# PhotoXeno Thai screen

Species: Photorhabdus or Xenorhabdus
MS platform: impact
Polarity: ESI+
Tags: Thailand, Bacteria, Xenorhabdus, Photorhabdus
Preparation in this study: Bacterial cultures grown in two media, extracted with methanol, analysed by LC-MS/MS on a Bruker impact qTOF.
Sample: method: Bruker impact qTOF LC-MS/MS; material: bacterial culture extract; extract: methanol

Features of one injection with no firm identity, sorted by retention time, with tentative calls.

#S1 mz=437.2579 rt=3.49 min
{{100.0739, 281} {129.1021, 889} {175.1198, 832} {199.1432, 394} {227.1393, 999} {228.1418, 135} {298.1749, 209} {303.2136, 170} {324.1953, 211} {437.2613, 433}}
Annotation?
No annotation.

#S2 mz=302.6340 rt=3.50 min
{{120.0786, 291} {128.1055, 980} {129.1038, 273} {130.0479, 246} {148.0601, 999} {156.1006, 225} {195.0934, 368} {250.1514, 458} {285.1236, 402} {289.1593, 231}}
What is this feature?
No confident match or formula.

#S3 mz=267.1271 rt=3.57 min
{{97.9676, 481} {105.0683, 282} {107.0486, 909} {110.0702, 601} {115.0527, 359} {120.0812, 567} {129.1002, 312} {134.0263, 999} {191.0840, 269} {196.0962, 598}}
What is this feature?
Unknown.

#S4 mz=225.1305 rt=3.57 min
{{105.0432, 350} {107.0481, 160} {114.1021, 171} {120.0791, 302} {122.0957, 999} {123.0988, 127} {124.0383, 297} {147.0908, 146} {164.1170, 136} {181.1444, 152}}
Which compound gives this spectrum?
Ion formula probably C10H17N4O2+. This spectrum alone may not be enough to confirm it. Estimated probability 0.69.
Fragment ions: 181.1444 C9H17N4+; 164.1170 C9H14N3+; 147.0908 C9H11N2+; 124.0383 C6H6NO2+; 122.0957 C8H12N+; 120.0791 C8H10N+; 114.1021 C5H12N3+; 107.0481 C7H7O+; 105.0432 C6H5N2+

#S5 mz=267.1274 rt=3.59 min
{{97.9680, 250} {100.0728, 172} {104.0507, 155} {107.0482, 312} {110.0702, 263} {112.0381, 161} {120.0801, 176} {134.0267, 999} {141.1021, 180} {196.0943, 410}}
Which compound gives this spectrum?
No confident match or formula.

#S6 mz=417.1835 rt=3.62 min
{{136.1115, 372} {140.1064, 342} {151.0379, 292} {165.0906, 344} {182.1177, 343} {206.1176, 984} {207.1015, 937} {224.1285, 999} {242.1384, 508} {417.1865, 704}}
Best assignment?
Ion formula probably C18H29N2O9+. Estimated probability 0.78.
Fragment ions: 417.1865 C18H29N2O9+ precursor; 242.1384 C12H20NO4+; 224.1285 C12H18NO3+; 207.1015 C12H15O3+; 206.1176 C12H16NO2+; 182.1177 C10H16NO2+; 165.0906 C10H13O2+; 151.0379 C8H7O3+; 140.1064 C8H14NO+; 136.1115 C9H14N+

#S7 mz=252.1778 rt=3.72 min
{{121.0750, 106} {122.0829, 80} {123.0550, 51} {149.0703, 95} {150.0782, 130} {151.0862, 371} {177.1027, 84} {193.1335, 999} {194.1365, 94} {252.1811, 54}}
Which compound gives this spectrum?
No confident match or formula.

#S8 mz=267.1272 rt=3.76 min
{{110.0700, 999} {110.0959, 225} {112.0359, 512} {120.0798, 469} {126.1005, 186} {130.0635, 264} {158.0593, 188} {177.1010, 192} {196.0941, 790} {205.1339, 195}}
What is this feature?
Unknown.

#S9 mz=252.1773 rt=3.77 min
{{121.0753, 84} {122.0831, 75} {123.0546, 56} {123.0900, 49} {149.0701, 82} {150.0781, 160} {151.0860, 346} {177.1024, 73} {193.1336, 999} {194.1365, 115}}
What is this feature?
No annotation.

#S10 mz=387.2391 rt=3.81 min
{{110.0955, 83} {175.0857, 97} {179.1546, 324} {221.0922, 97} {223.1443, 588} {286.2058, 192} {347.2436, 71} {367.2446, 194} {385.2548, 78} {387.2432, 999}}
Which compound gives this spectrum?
No annotation.

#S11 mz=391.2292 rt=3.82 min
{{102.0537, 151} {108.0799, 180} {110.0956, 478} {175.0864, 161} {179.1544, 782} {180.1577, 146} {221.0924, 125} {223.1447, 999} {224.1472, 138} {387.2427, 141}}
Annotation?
By mass alone: 102.0537 C4H8NO2+.

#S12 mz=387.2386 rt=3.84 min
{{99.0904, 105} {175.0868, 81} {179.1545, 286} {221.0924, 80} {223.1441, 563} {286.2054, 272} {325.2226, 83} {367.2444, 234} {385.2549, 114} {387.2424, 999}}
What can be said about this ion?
By mass alone: 99.0904 C5H11N2+.

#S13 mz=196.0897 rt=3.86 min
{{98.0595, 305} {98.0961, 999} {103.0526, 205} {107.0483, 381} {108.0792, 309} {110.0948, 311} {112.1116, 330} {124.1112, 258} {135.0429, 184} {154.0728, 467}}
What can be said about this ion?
No annotation.

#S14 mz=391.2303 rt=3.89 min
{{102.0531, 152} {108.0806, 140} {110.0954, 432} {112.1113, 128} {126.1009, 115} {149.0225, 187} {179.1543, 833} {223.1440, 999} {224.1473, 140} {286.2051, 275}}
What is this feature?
By mass alone: 112.1113 C7H14N+, 108.0806 C7H10N+, 102.0531 C4H8NO2+.

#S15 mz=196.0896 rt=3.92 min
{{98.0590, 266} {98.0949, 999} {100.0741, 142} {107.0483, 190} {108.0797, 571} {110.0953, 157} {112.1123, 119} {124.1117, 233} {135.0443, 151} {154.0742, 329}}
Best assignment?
No annotation.

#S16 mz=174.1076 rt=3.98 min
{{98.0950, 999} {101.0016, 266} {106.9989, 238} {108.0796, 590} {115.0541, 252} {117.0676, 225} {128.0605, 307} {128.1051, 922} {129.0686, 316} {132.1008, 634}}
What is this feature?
Unknown.

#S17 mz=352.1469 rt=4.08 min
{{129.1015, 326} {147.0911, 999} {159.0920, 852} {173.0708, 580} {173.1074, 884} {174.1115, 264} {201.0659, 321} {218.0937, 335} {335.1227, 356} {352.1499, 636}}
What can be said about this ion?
Tentatively Cc1cc2nc(C(N)=O)c(=O)n(CC(O)C(O)C(O)CO)c2cc1C (C16H21N3O6, [M+H]+). Estimated probability 0.59.
Fragment ions: 352.1499 C16H22N3O6+ precursor; 335.1227 C16H19N2O6+; 201.0659 C11H9N2O2+; 173.1074 C11H13N2+; 173.0708 C10H9N2O+; 159.0920 C10H11N2+; 147.0911 C9H11N2+; 129.1015 C6H13N2O+
Chance of each structure for C16H21N3O6 [M+H]+: Cc1cc2nc(C(N)=O)c(=O)n(CC(O)C(O)C(O)CO)c2cc1C (0.59); Cc1ccc2nc(C(N)=O)c(=O)n(CC(O)C(O)C(O)CO)c2c1C (0.08); other (0.33)

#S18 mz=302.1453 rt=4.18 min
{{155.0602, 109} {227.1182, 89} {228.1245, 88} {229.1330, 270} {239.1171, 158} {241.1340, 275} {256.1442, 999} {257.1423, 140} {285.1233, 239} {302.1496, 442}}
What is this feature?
Reads as calcium adduct ion (CaC13H28NO2S+). Estimated probability 0.54.

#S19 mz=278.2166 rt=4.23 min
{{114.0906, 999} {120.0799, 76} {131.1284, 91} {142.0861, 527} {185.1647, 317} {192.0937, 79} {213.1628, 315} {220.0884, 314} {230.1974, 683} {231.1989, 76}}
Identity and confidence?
By mass alone: 131.1284 C5H15N4+. Formula candidates: C11H28N5O3+ (score 0.16, explains 58%).

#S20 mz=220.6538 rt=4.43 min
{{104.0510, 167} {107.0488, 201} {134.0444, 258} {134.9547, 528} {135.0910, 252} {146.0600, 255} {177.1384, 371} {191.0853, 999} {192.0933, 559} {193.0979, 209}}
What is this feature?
Not annotated.

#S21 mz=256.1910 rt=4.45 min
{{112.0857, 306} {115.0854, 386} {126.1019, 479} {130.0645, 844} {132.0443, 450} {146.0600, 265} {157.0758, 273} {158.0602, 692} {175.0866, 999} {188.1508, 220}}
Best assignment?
No confident match or formula.

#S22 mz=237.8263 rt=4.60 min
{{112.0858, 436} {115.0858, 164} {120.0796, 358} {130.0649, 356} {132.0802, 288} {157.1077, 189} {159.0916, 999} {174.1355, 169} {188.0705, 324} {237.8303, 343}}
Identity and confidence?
No annotation.

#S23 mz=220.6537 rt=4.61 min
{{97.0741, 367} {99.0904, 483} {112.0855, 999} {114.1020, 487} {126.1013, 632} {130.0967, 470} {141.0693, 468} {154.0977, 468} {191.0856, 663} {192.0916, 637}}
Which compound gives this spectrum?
Unassigned.

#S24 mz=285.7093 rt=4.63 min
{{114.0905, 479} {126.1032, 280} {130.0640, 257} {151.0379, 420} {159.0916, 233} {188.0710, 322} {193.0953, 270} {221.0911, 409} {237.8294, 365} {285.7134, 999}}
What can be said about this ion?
No annotation.

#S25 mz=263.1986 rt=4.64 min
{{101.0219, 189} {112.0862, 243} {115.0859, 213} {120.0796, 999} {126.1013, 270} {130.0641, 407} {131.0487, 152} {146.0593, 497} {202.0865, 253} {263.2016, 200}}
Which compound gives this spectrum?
By mass alone: 115.0859 C5H11N2O+.

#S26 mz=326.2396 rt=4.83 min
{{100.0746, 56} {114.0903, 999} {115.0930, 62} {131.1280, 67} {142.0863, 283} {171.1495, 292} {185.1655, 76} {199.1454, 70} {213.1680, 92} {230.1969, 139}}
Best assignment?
By mass alone: 131.1280 C5H15N4+. Formula candidates: C17H32N3O3+ (score 0.09, explains 78%).

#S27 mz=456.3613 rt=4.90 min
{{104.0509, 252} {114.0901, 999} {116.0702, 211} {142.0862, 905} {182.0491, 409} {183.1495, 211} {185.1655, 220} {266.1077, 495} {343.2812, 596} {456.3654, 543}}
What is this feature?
By mass alone: 116.0702 C5H10NO2+.

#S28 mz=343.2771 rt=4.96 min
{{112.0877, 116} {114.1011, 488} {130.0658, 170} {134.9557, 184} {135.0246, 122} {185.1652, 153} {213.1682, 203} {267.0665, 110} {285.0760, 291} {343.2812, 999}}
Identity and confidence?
Ion formula probably C16H35N6O2+. This scan alone may not settle the call. Estimated probability 0.76.
Fragment ions: 343.2812 C16H35N6O2+ precursor; 213.1682 C10H21N4O+; 185.1652 C10H21N2O+; 130.0658 C9H8N+; 114.1011 C5H12N3+

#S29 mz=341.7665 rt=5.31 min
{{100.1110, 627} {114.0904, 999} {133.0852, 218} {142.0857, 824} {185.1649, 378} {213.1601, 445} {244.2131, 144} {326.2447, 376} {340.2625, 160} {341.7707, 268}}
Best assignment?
By mass alone: 100.1110 C6H14N+.

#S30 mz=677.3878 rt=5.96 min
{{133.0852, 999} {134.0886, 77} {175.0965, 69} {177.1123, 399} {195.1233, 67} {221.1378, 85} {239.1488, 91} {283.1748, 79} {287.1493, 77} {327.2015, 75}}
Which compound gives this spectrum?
Formula candidates: C37H57O11+ (score 0.29, explains 92%).

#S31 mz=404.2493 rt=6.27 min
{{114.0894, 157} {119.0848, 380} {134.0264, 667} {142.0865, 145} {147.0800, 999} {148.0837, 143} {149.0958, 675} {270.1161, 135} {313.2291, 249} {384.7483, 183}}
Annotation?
Unassigned.

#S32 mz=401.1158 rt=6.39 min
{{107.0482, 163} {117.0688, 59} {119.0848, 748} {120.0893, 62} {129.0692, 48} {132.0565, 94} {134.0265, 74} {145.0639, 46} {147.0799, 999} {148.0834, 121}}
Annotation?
Formula candidates: C16H21N2O10+ (score 0.15, explains 93%).

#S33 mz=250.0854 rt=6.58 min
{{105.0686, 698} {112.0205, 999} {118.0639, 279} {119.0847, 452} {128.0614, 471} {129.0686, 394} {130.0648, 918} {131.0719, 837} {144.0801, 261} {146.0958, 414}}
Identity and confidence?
Ion formula probably C13H16NO2S+. This scan alone may not settle the call. Estimated probability 0.66.
Fragment ions: 146.0958 C10H12N+; 144.0801 C10H10N+; 130.0648 C9H8N+; 129.0686 C10H9+; 119.0847 C9H11+; 118.0639 C8H8N+; 112.0205 C5H6NS+; 105.0686 C8H9+

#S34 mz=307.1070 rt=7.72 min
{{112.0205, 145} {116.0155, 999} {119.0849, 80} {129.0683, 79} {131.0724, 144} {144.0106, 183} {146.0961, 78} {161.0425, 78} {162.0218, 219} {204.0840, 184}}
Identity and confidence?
Formula candidates: C15H19N2O3S+ (score 0.09, explains 100%).
